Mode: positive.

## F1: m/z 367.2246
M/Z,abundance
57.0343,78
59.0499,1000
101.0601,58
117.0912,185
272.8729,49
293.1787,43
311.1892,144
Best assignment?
Probably MG 16:1, C19H36O4, as [M+K]+. This ion alone may not settle the call. Retention time: 1401 s.
Peak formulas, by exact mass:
57.0343 C3H5O+
59.0499 C3H7O+
101.0601 C5H9O2+
117.0912 C6H13O2+

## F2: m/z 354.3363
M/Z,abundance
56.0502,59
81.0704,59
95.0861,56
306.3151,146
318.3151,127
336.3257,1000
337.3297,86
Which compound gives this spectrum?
The ion is C22H44NO2+. Retention time: 1402 s.

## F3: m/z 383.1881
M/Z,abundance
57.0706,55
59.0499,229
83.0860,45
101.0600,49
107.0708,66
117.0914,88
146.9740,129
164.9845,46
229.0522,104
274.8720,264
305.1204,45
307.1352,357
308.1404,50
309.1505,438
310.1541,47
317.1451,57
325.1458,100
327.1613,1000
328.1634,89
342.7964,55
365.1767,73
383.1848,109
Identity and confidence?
Fragments with one fitting formula: 117.0914 C6H13O2+, 107.0708 C4H11O3+, 59.0499 C3H7O+, 57.0706 C4H9+. No confident formula. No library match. Retention time: 1403 s.

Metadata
Source: Bathymodiolus azoricus
MS platform: Q Exactive
Preparation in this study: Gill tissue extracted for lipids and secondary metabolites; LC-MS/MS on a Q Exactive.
Material: gill tissue
Study: Bathymodiolus comp
